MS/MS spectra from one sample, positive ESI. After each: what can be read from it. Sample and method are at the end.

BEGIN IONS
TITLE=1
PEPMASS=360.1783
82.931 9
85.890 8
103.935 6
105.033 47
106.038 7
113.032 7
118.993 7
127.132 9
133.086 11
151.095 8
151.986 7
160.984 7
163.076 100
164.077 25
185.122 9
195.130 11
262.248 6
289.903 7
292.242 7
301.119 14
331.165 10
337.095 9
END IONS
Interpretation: Ion formula probably C20H26NO5+. Confidence 0.58. tR 6.2 min.
Peak formulas, by exact mass: 105.033 C7H5O+; 163.076 C10H11O2+
Possible structures for C20H22O5 [M+NH4]+ (probability): 0.14 Di(propylene glycol) dibenzoate, CC(COCC(C)OC(=O)c1ccccc1)OC(=O)c1ccccc1; 0.86 something else

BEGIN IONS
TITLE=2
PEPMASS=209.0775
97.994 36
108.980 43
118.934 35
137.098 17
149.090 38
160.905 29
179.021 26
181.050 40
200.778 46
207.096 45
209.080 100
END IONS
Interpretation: Ion formula probably C9H14NaO4+. This ion alone may not settle the call. Much of the strong signal is not assigned to this ion. tR 2.7 min.

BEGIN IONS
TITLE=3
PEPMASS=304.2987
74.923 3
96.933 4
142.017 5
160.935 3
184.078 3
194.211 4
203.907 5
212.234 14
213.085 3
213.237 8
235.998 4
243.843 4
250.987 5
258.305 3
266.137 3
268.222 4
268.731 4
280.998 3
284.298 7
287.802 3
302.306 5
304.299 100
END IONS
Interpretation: Ion formula probably C21H38N+. tR 5.7 min.

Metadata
Sample origin: Homo sapiens
Instrument: maXis
Preparation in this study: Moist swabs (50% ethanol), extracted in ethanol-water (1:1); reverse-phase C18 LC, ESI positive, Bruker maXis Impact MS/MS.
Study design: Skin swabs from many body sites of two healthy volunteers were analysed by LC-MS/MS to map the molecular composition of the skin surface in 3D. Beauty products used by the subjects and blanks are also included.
This injection: clinical group: healthy; method: electrospray ionization (positive), C18 reverse phase, maXis Impact; extract: ethanol-water (1:1); material: skin swab
Study: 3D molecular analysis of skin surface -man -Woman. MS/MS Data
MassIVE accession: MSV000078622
